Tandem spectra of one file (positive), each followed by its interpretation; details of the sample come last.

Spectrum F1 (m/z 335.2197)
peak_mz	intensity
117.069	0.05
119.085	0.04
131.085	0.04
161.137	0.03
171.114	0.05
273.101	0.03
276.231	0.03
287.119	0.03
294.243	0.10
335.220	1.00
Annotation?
Ion formula probably C20H31O4+. This scan alone may not settle the call. Elutes at 383 s.

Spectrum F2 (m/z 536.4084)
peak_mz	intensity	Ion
86.097	0.10	C5H12N+
104.107	0.52	C5H14NO+
125.000	0.17	C2H6O4P+
181.021	0.04
184.073	1.00	C5H15NO4P+
185.076	0.05
240.098	0.03
520.383	0.04
534.389	0.16
536.408	0.32	precursor
What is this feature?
Tentatively the lipid LPC O-20:1 (C28H58NO6P, [M+H]+). (p = 0.55). Elutes at 478 s.

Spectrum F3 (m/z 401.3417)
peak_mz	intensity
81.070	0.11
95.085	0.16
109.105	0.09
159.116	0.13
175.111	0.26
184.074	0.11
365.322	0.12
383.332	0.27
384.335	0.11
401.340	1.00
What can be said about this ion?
Tentative formulas, best first: C27H45O2+, score 0.95. Assuming C27H45O2+: fragment formulas: 383.332 C27H43O+, 365.322 C27H41+, 175.111 C12H15O+, 159.116 C12H15+, 95.085 C7H11+, 81.070 C6H9+. Mass differences fit H2O to 383.332, 2 H2O to 365.322. Elutes at 568 s.

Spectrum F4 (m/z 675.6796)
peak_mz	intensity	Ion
97.102	0.04
135.116	0.05	C10H15+
184.073	0.15
240.230	0.04
303.305	0.12	C22H39+
321.315	0.23	C22H41O+
322.321	0.05
338.341	1.00	C22H44NO+
339.344	0.25
340.349	0.04
Annotation?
Ion formula probably C44H87N2O2+. (p = 0.85). Elutes at 585 s.

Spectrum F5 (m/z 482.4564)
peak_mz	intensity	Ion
196.205	0.10	C13H26N+
208.206	1.00	C14H26N+
209.208	0.18
226.217	0.17	C14H28NO+
227.219	0.04
Which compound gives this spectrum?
Probably Cer 30:1;O2, C30H59NO3, as [M+H]+. (p = 0.71). Elutes at 615 s.

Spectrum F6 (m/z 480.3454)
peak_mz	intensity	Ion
98.984	0.05	H4O4P+
155.008	0.05
308.257	0.06
308.331	1.00	C21H42N+
309.333	0.23
326.344	0.18
327.348	0.05
406.308	0.10	C21H45NO4P+
462.339	0.07
480.345	0.09	precursor
What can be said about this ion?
Probably LPE O-19:1, C24H50NO6P, as [M+H]+. (p = 0.85). Elutes at 486 s.

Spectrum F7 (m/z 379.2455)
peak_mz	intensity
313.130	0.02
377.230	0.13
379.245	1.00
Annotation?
Ion formula probably C20H36NaO5+. This scan alone may not settle the call. Elutes at 349 s.

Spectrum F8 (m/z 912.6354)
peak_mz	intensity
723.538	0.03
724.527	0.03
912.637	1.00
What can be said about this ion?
Ion formula C48H91NNaO13+; adduct and structure open. This ion alone may not settle the call. Elutes at 642 s.

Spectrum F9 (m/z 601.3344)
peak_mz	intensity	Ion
98.983	0.04
155.009	0.12
173.022	0.03
261.039	0.03
267.267	0.03
335.074	0.03
341.305	1.00	C21H41O3+
342.307	0.27
343.315	0.03
Best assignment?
Probably LPI 18:0, C27H53O12P, as [M+H]+. (p = 0.78). Elutes at 444 s.

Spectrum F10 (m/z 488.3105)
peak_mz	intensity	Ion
145.997	0.05	C2H6NNaO3P+
176.992	0.30	C3H7NaO5P+
294.315	0.06	C20H40N+
365.300	0.08
427.255	0.09
445.268	1.00	C21H43NaO6P+
446.272	0.23
447.277	0.06
479.244	0.08
488.313	0.15	precursor
Which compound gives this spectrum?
Tentatively the lipid LPE O-18:1 (C23H48NO6P, [M+Na]+). This scan alone may not settle the call. (p = 0.59). Elutes at 467 s.

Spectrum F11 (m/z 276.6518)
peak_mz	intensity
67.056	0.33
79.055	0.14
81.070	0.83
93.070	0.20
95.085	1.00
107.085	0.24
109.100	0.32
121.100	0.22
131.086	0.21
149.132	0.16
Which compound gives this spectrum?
Likely inorganic or metal-containing ion. This scan alone may not settle the call. (p = 0.73). Elutes at 423 s.

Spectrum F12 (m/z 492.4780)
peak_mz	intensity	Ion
196.206	0.13	C13H26N+
197.210	0.02
208.205	1.00	C14H26N+
209.208	0.18
226.216	0.18	C14H28NO+
227.220	0.02
236.238	0.08	C16H30N+
264.267	0.03
284.296	0.02
Which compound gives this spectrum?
Probably Cer 32:1;O2, C32H63NO3, as [M+H-H2O]+. (p = 0.75). Elutes at 648 s.

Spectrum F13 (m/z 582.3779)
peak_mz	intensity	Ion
88.039	0.06	C3H6NO2+
98.985	0.04	H4O4P+
155.009	0.12	C3H8O5P+
173.021	0.10	C3H10O6P+
184.071	0.07
397.367	1.00	C25H49O3+
398.372	0.31
399.377	0.05
410.364	0.17	C25H48NO3+
477.341	0.04
Best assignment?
Tentatively the lipid LPS 22:0 (C28H56NO9P, [M+H]+). (p = 0.53). Elutes at 533 s.

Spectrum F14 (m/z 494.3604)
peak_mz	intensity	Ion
155.011	0.06	C3H8O5P+
320.332	1.00	C22H42N+
321.335	0.30
322.338	0.04
338.342	0.25	C22H44NO+
339.347	0.10
355.323	0.05
418.307	0.09	C22H45NO4P+
474.336	0.11
492.345	0.19
What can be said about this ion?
Probably LPE O-20:1, C25H52NO6P, as [M+H]+. (p = 0.82). Elutes at 473 s.

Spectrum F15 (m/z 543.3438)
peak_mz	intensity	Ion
104.107	0.41	C5H14NO+
146.981	0.15
184.074	0.04
341.305	0.20	C21H41O3+
342.307	0.04
487.279	1.00	C20H44N2O9P+
488.282	0.17
506.359	0.09
513.813	0.04
543.345	0.07	precursor
Best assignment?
Tentatively the lipid LPS 18:0 (C24H48NO9P, [M+NH4]+). This ion alone may not settle the call. (p = 0.62). Elutes at 459 s.

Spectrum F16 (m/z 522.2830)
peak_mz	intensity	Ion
81.070	0.06	C6H9+
125.000	0.05	C2H6O4P+
155.011	0.11	C3H8O5P+
173.020	0.13	C3H10O6P+
184.073	1.00	C5H15NO4P+
185.077	0.08
263.238	0.06	C18H31O+
337.274	0.85	C21H37O3+
338.277	0.15
385.274	0.09
Best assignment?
Tentatively the lipid LPS 18:2 (C24H44NO9P, [M+H]+). (p = 0.65). Elutes at 401 s.

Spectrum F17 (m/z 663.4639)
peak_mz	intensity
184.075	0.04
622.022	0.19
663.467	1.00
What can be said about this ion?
Ion formula probably C33H68NaO11+. This ion alone may not settle the call. Elutes at 485 s.

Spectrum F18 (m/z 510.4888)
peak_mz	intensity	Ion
196.206	0.12	C13H26N+
208.206	1.00	C14H26N+
209.209	0.17
226.216	0.16	C14H28NO+
227.220	0.03
236.237	0.10	C16H30N+
264.269	0.03
284.295	0.02
492.479	0.02
What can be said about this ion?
Probably Cer 32:1;O2, C32H63NO3, as [M+H]+. (p = 0.75). Elutes at 648 s.

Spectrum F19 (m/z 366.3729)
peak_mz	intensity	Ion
95.086	0.44	C7H11+
97.103	0.66
114.091	0.41	C6H12NO+
121.102	0.53	C9H13+
128.106	0.61	C7H14NO+
135.119	0.68
144.138	1.00	C8H18NO+
149.130	0.32
349.341	0.33
366.373	0.41	precursor
What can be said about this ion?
Probably FA 24:1 amide, C24H47NO, as [M+H]+. (p = 0.81). Elutes at 620 s.

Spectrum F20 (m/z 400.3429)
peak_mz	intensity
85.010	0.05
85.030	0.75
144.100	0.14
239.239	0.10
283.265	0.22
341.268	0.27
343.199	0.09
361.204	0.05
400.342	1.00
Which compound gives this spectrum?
Ion formula C23H46NO4+; adduct and structure open. This scan alone may not settle the call. Elutes at 444 s.

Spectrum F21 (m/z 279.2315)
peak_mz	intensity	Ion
67.055	0.22
81.070	0.75	C6H9+
93.070	0.24	C7H9+
95.086	1.00	C7H11+
107.086	0.18	C8H11+
109.101	0.41	C8H13+
121.101	0.16	C9H13+
123.115	0.16
131.085	0.16	C10H11+
135.116	0.15	C10H15+
Best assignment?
Probably FA 18:3, C18H30O2, as [M+H]+. (p = 0.82). Elutes at 423 s.

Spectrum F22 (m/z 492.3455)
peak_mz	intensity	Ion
98.985	0.04
155.010	0.06	C3H8O5P+
320.331	1.00	C22H42N+
321.336	0.24
338.341	0.24	C22H44NO+
339.346	0.07
355.322	0.05
418.308	0.07	C22H45NO4P+
474.336	0.06	C25H49NO5P+
492.348	0.13	precursor
What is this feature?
Probably LPE O-20:2, C25H50NO6P, as [M+H]+. (p = 0.88). Elutes at 475 s.

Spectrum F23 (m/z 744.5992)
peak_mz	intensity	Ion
196.207	0.16
208.206	1.00	C14H26N+
209.209	0.13
226.217	0.13	C14H28NO+
264.267	0.42	C18H34N+
534.525	0.16	C35H68NO2+
546.524	0.47	C36H68NO2+
547.526	0.22
564.536	0.28	C36H70NO3+
726.588	0.17	C42H80NO8+
Annotation?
Probably HexCer 36:1;O3, C42H81NO9, as [M+H]+. (p = 0.72). Elutes at 651 s.

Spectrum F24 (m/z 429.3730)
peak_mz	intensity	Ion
95.087	0.08
149.096	0.14	C10H13O+
163.111	0.22	C11H15O+
165.091	1.00	C10H13O2+
166.094	0.12
177.092	0.24
191.103	0.12
205.122	0.19	C13H17O2+
219.138	0.12	C14H19O2+
429.371	0.16	precursor
What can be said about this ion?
Ion formula C29H49O2+; adduct and structure open. Class: Prenol lipids. This scan alone may not settle the call. (p = 0.94). Elutes at 642 s.
Candidates for C29H48O2 [M+H]+, with the chance of each: 30% C=C(C)CCCC(C)CCCC(C)CCCC1(C)CCc2c(C)c(O)c(C)c(C)c2O1; 3% C=C(C)C(CCC(C)CCCC(C)C)CCC1(C)CCc2c(C)c(O)c(C)c(C)c2O1; 67% something else

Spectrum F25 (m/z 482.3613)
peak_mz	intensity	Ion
86.097	0.10	C5H12N+
104.107	0.90	C5H14NO+
105.110	0.06
125.000	0.25	C2H6O4P+
166.062	0.02
184.073	1.00	C5H15NO4P+
185.076	0.07
240.098	0.02
480.345	0.04
482.361	0.74	precursor
Annotation?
Probably LPC O-16:0, C24H52NO6P, as [M+H]+. (p = 0.75). Elutes at 431 s.

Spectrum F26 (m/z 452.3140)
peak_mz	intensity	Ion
155.010	0.14	C3H8O5P+
280.299	1.00	C19H38N+
281.302	0.31
298.312	0.26	C19H40NO+
353.199	0.13
354.204	0.04
378.276	0.08	C19H41NO4P+
434.314	0.06
452.317	0.11	precursor
Which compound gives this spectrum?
Tentatively the lipid LPE O-17:1 (C22H46NO6P, [M+H]+). (p = 0.62). Elutes at 448 s.

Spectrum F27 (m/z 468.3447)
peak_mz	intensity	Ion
98.984	0.11	H4O4P+
155.010	0.07	C3H8O5P+
294.315	1.00	C20H40N+
295.320	0.20
312.327	0.23	C20H42NO+
313.332	0.05
327.327	0.04
392.294	0.08	C20H43NO4P+
448.321	0.04
466.329	0.14
What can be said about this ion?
Probably LPE O-18:0, C23H50NO6P, as [M+H]+. (p = 0.88). Elutes at 465 s.

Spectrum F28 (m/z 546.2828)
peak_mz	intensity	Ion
93.070	0.11	C7H9+
95.086	0.09	C7H11+
131.083	0.08
133.101	0.09	C10H13+
171.114	0.09
173.018	0.14
203.178	0.14
361.272	1.00	C23H37O3+
362.277	0.31
363.286	0.08
Annotation?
Ion formula C26H45NO9P+; adduct and structure open. Class: Glycerophospholipids. This scan alone may not settle the call. (p = 0.90). Elutes at 397 s.

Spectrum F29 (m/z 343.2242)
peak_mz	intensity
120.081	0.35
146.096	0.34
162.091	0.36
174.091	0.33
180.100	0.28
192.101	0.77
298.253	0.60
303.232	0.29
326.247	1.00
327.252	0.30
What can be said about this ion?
Fragments with one fitting formula: 120.081 C8H10N+. Elutes at 430 s.

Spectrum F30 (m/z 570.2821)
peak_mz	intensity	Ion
79.053	0.06
95.086	0.06	C7H11+
119.085	0.08	C9H11+
131.084	0.10
133.105	0.06
145.098	0.11
147.118	0.08
173.022	0.09
385.274	1.00	C25H37O3+
386.277	0.28
Annotation?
Ion formula C28H45NO9P+; adduct and structure open. Class: Glycerophospholipids. This scan alone may not settle the call. (p = 0.98). Elutes at 399 s.

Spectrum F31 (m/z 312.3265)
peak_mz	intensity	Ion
88.076	0.14	C4H10NO+
144.138	0.01	C8H18NO+
312.327	1.00	precursor
What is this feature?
C20H42NO+; most likely C20H41NO as [M+H]+. No structure assigned. (p = 0.82). Elutes at 565 s.

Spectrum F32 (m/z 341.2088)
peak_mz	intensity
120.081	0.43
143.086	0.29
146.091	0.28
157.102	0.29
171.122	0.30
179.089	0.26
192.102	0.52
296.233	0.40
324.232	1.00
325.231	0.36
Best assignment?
Fragments with one fitting formula: 157.102 C12H13+, 143.086 C11H11+, 120.081 C8H10N+. Elutes at 413 s.

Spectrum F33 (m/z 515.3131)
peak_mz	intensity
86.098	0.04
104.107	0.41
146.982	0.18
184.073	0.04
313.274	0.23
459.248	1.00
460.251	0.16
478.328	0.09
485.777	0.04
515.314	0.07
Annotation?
Mass differences fit C4H8 to 459.248. Fragments with one fitting formula: 104.107 C5H14NO+. Elutes at 422 s.

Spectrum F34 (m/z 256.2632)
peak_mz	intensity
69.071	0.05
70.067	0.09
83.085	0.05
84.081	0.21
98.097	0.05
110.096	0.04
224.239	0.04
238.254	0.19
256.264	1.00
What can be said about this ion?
Ion formula C16H34NO+; adduct and structure open. This scan alone may not settle the call. Elutes at 551 s.

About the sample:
Source given for the study: food metagenome
Acquired on: maXis
Study design: Untargeted LC-MS/MS foodomics survey of many different foods (plants, meats, fish, teas, nuts) extracted with ethanol. Each sample is a different food item, so the design is a catalogue of food types rather than an intervention.
Extract: ethanol
Setting: food
Material: lizard (head)
Method: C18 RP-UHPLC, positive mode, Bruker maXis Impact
Food type: Lizard
Data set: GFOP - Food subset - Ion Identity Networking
